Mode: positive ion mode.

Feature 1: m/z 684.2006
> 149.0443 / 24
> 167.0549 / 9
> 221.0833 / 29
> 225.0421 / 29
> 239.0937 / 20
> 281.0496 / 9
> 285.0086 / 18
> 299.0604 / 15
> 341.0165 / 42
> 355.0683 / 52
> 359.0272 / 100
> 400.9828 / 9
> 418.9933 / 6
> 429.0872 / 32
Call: Reads as siloxane background ion. (p = 0.95). RT = 5.5 min

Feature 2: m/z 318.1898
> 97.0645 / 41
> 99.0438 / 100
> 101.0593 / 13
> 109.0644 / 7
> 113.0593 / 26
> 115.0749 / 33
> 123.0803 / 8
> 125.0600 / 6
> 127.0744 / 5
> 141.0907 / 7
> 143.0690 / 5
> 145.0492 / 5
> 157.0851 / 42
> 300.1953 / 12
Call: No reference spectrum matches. Ranked ion formulas (unconfirmed): C15H28NO6+, score 0.58. Under C15H28NO6+: assigned ions: 157.0851 C8H13O3+, 145.0492 C6H9O4+, 143.0690 C7H11O3+, 141.0907 C8H13O2+, 127.0744 C7H11O2+, 125.0600 C7H9O2+, 123.0803 C8H11O+, 115.0749 C6H11O2+, 113.0593 C6H9O2+, 109.0644 C7H9O+, 101.0593 C5H9O2+, 99.0438 C5H7O2+, 97.0645 C6H9O+. RT = 6.1 min

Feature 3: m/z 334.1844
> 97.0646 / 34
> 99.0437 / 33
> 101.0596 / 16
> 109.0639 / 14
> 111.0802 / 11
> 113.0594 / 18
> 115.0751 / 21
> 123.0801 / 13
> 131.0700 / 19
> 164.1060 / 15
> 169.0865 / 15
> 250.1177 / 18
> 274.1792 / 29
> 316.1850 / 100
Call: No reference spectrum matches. No confident formula. RT = 6.2 min

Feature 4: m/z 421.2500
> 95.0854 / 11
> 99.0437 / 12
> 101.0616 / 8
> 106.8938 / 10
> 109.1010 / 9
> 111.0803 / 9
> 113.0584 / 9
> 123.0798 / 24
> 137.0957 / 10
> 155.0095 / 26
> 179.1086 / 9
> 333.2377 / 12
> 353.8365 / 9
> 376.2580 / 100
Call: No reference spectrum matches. No confident formula. Fragments with one fitting formula: 109.1010 C8H13+, 95.0854 C7H11+. RT = 6.3 min

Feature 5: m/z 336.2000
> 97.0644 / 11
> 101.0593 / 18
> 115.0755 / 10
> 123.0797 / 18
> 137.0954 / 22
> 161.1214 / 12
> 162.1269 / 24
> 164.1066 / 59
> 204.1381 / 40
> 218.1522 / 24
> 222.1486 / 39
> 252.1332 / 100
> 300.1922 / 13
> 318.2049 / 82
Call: Ion formula probably C15H30NO7+. This spectrum alone may not be enough to confirm it. (p = 0.66). RT = 6.3 min.
Annotated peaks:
- 97.0644 C6H9O+
- 101.0593 C5H9O2+
- 115.0755 C6H11O2+
- 123.0797 C8H11O+
- 137.0954 C9H13O+ loss of C6H17NO6
- 162.1269 C11H16N+ loss of C4H14O7
- 164.1066 C10H14NO+ loss of C5H16O6
- 204.1381 C13H18NO+ loss of C2H12O6
- 218.1522 C14H20NO+ loss of CH10O6
- 222.1486 C13H20NO2+ loss of C2H10O5

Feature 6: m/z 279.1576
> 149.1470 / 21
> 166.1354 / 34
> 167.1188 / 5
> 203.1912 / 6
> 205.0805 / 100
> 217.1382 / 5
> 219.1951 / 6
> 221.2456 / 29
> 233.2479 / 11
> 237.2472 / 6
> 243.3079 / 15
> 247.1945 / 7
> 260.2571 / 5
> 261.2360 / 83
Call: Composition C16H23O4+; not identified further. A better scan would help confirm this. Some main peaks are unassigned, so the spectrum may be mixed. RT = 6.4 min

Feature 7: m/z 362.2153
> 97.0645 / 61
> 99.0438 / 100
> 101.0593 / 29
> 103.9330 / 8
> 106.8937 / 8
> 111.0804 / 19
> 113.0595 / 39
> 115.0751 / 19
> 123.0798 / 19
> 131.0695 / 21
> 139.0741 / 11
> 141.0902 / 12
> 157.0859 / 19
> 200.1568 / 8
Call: C17H32NO7+; most likely C17H28O7 as [M+NH4]+. No structure assigned. (p = 0.78). RT = 6.4 min.
Annotated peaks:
- 97.0645 C6H9O+
- 99.0438 C5H7O2+
- 101.0593 C5H9O2+
- 111.0804 C7H11O+
- 113.0595 C6H9O2+
- 115.0751 C6H11O2+
- 123.0798 C8H11O+
- 131.0695 C6H11O3+
- 139.0741 C8H11O2+
- 141.0902 C8H13O2+
- 157.0859 C8H13O3+

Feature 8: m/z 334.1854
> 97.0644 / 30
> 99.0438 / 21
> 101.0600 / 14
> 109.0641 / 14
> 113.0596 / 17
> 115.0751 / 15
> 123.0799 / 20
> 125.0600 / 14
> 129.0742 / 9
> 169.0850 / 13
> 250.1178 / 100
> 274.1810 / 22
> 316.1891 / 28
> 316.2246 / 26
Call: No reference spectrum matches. Ranked ion formulas (unconfirmed): C15H28NO7+, score 0.32. RT = 7.3 min

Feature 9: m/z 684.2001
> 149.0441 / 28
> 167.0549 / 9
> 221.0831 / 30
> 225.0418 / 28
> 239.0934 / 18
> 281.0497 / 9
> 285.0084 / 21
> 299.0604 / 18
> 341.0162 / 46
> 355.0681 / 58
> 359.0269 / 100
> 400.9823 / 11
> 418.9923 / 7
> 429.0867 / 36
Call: Reads as siloxane background ion. (p = 0.95). RT = 7.5 min

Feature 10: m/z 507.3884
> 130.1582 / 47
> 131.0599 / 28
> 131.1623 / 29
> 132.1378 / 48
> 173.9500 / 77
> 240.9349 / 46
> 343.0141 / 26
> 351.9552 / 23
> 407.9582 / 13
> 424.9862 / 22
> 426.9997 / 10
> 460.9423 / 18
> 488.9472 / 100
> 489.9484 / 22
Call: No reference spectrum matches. No confident formula. Fragments with one fitting formula: 132.1378 C7H18NO+, 130.1582 C8H20N+. RT = 7.7 min

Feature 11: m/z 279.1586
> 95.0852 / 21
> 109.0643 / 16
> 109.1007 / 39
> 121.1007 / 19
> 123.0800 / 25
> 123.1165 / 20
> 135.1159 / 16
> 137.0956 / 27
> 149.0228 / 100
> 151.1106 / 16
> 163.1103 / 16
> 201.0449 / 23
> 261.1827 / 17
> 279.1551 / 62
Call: C16H23O4+; most likely C16H22O4 as [M+H]+. No structure assigned. (p = 0.86). RT = 8.0 min.
Candidates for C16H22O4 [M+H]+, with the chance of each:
- Dibutyl phthalate, CCCCOC(=O)c1ccccc1C(=O)OCCCC 20%
- Octyl hydrogen phthalate, CCCCCCCCOC(=O)c1ccccc1C(=O)O 5%
- Diisobutyl phthalate, CC(C)COC(=O)c1ccccc1C(=O)OCC(C)C 4%
- not listed 71%
Annotated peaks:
- 95.0852 C7H11+ loss of C9H12O4
- 109.0643 C7H9O+ loss of C9H14O3
- 109.1007 C8H13+ loss of C8H10O4
- 121.1007 C9H13+ loss of C7H10O4
- 123.0800 C8H11O+ loss of C8H12O3
- 123.1165 C9H15+ loss of C7H8O4
- 135.1159 C10H15+ loss of C6H8O4
- 137.0956 C9H13O+ loss of C7H10O3
- 149.0228 C8H5O3+ loss of C8H18O
- 151.1106 C10H15O+ loss of C6H8O3
- 163.1103 C11H15O+ loss of C5H8O3
- 279.1551 C16H23O4+ precursor

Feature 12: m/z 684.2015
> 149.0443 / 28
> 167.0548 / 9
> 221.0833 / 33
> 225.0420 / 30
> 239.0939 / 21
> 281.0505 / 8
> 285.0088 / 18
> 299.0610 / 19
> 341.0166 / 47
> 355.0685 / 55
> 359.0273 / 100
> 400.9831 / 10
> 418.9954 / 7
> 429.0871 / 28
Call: Reads as siloxane background ion. (p = 0.95). RT = 8.4 min

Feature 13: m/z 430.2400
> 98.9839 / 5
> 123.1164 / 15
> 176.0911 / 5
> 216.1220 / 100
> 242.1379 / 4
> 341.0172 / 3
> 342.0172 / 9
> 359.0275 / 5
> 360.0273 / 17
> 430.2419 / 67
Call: [M+H]+ of C21H35NO8; best candidate, uncertain: COC(=O)CCC(=O)OCCN1C(C)(C)CC(OC(=O)CCC(=O)OC)CC1(C)C. Likely class: Carboxylic acids and derivatives. (p = 0.67). RT = 8.5 min.
Candidates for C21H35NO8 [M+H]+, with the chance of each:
- COC(=O)CCC(=O)OCCN1C(C)(C)CC(OC(=O)CCC(=O)OC)CC1(C)C 67%
- CC1(C)CC(OC(=O)CCCC(=O)O)CC(C)(C)N1CCOC(=O)CCCC(=O)O (in silico) 3%
- not listed 30%
Annotated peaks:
- 123.1164 C9H15+
- 176.0911 C7H14NO4+
- 216.1220 C10H18NO4+
- 242.1379 C12H20NO4+ loss of C9H16O4
- 430.2419 C21H36NO8+ precursor

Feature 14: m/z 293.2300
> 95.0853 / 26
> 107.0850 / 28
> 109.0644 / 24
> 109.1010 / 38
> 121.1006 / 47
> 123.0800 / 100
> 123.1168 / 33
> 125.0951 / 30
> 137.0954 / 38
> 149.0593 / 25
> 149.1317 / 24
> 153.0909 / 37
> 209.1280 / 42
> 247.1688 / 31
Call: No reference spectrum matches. No confident formula. Fragments with one fitting formula: 123.1168 C9H15+, 109.1010 C8H13+, 95.0853 C7H11+. RT = 8.9 min

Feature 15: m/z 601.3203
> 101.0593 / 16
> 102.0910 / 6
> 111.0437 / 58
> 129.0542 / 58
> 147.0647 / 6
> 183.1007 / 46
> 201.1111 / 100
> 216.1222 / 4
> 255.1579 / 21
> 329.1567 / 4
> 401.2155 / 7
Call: [M+H]+ of C30H48O12; best candidate, uncertain: (AA-BD)3 cyclic, O=C1CCCCC(=O)OCCCCOC(=O)CCCCC(=O)OCCCCOC(=O)CCCCC(=O)OCCCCO1. (p = 0.57). RT = 9.0 min.
Candidates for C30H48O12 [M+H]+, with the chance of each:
- (AA-BD)3 cyclic, O=C1CCCCC(=O)OCCCCOC(=O)CCCCC(=O)OCCCCOC(=O)CCCCC(=O)OCCCCO1 57%
- not listed 43%
Annotated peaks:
- 101.0593 C5H9O2+
- 111.0437 C6H7O2+
- 129.0542 C6H9O3+
- 147.0647 C6H11O4+
- 183.1007 C10H15O3+
- 201.1111 C10H17O4+
- 255.1579 C14H23O4+
- 401.2155 C20H33O8+

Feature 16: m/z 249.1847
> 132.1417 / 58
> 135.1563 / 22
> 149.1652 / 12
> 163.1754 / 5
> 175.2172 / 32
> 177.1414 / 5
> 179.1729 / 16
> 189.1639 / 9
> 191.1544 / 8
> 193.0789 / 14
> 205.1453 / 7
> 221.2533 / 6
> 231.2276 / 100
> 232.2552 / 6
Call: Composition C16H25O2+; not identified further. A better scan would help confirm this. Some main peaks are unassigned, so the spectrum may be mixed. RT = 9.4 min

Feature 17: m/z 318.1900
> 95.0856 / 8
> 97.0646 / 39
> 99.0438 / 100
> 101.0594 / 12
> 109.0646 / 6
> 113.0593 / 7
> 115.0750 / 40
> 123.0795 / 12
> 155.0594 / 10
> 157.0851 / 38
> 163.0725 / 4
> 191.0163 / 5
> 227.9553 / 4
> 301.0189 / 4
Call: C15H28NO6+; most likely C15H24O6 as [M+NH4]+. No structure assigned. (p = 0.87). RT = 9.7 min.
Annotated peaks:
- 95.0856 C7H11+
- 97.0646 C6H9O+
- 99.0438 C5H7O2+
- 101.0594 C5H9O2+
- 109.0646 C7H9O+
- 113.0593 C6H9O2+
- 115.0750 C6H11O2+
- 123.0795 C8H11O+ loss of C7H17NO5
- 157.0851 C8H13O3+ loss of C7H15NO3

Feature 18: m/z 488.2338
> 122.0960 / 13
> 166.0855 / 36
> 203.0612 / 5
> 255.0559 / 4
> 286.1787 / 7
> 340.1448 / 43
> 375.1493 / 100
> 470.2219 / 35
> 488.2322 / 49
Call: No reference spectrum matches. Ranked ion formulas (unconfirmed): C30H35NO3P+, score 0.67. Top candidate: [M+H]+ of C30H34NO3P. Precursor loses H2O to 470.2219. Fragments with one fitting formula: 122.0960 C8H12N+. RT = 9.8 min

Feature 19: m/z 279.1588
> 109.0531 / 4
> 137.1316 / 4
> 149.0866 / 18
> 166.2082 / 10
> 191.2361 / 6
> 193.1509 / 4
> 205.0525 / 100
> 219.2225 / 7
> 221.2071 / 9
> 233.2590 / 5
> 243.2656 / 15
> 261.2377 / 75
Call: Composition C16H23O4+; not identified further. A better scan would help confirm this. Some main peaks are unassigned, so the spectrum may be mixed. RT = 10.1 min

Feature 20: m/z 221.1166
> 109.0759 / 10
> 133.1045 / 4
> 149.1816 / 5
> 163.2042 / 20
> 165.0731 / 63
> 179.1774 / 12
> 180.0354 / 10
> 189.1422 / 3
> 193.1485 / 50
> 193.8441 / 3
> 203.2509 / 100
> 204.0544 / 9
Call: Composition C13H17O3+; not identified further. A better scan would help confirm this. Some main peaks are unassigned, so the spectrum may be mixed. RT = 10.3 min

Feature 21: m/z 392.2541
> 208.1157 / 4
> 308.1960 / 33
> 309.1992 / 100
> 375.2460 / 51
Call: Composition C21H34N3O4+; not identified further. A better scan would help confirm this. RT = 10.3 min

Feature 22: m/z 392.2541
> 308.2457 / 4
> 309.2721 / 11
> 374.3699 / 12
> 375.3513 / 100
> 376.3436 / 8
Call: Composition C21H34N3O4+; not identified further. A better scan would help confirm this. Some main peaks are unassigned, so the spectrum may be mixed. RT = 10.3 min

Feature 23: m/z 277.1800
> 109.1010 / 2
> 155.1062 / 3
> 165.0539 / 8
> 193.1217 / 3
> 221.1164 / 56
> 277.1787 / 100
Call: C17H25O3+; most likely C17H24O3 as [M+H]+. No structure assigned. (p = 0.81). RT = 10.4 min.
Annotated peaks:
- 155.1062 C9H15O2+ loss of C8H10O
- 165.0539 C9H9O3+ loss of C8H16
- 193.1217 C12H17O2+ loss of C5H8O
- 221.1164 C13H17O3+ loss of C4H8
- 277.1787 C17H25O3+ precursor

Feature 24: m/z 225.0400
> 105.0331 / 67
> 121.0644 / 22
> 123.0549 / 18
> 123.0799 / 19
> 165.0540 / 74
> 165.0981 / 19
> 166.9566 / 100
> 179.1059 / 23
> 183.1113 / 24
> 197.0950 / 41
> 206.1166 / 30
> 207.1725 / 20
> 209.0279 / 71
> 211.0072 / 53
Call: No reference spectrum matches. No confident formula. RT = 10.5 min

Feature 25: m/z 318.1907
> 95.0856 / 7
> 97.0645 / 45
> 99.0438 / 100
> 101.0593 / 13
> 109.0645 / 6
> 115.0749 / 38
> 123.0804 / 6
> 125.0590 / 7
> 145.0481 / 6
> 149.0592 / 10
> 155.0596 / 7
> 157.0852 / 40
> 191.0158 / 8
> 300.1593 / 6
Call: C15H28NO6+; most likely C15H24O6 as [M+NH4]+. No structure assigned. (p = 0.86). RT = 10.7 min.
Annotated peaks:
- 95.0856 C7H11+
- 97.0645 C6H9O+
- 99.0438 C5H7O2+
- 101.0593 C5H9O2+
- 109.0645 C7H9O+
- 115.0749 C6H11O2+
- 123.0804 C8H11O+ loss of C7H17NO5
- 125.0590 C7H9O2+ loss of C8H19NO4
- 145.0481 C6H9O4+ loss of C9H19NO2
- 149.0592 C9H9O2+ loss of C6H19NO4
- 157.0852 C8H13O3+ loss of C7H15NO3

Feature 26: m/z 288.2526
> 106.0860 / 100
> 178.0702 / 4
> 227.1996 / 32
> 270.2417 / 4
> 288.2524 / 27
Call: [M+H]+ of C16H33NO3; probably Lauryl diethanolamide, CCCCCCCCCCCC(=O)N(CCO)CCO or a near isomer. (p = 0.83). RT = 11.0 min.
Candidates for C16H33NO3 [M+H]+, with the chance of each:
- Lauryl diethanolamide, CCCCCCCCCCCC(=O)N(CCO)CCO 43%
- not listed 57%
Annotated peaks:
- 106.0860 C4H12NO2+ loss of C12H22O
- 227.1996 C14H27O2+ loss of C2H7NO
- 288.2524 C16H34NO3+ precursor

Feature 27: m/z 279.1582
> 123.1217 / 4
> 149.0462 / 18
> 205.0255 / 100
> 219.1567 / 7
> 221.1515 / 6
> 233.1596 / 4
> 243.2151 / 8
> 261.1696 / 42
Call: Composition C16H23O4+; not identified further. A better scan would help confirm this. Some main peaks are unassigned, so the spectrum may be mixed. RT = 11.1 min

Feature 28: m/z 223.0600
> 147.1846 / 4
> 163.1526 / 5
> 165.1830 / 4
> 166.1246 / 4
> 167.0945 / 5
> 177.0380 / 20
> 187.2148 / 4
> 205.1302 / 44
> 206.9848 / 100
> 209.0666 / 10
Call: Reads as siloxane background ion. A better scan would help confirm this. (p = 0.93). RT = 11.3 min

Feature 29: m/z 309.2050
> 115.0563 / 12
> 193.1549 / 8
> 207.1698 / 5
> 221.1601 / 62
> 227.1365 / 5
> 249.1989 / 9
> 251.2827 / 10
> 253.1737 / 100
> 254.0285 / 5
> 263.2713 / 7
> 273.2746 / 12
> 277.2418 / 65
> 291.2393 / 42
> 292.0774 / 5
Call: Composition C18H29O4+; not identified further. A better scan would help confirm this. Some main peaks are unassigned, so the spectrum may be mixed. RT = 11.4 min

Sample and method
Organism: Homo sapiens
MS platform: LTQ Orbitrap Velos
Preparation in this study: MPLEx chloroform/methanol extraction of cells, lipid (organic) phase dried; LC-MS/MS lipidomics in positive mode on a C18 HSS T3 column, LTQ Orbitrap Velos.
Study design: Lipidomics of primary human lung fibroblasts infected with recombinant MERS coronavirus (icMERS-CoV) or mock-infected, sampled over a 0 to 48 h time course. The design aims to capture host lipid responses to infection.
Run details: treatment: icMERS-CoV infection; material: primary lung fibroblasts; time: 36 h; method: lipidomics LC-MS/MS, HSST3 column, positive mode
Study: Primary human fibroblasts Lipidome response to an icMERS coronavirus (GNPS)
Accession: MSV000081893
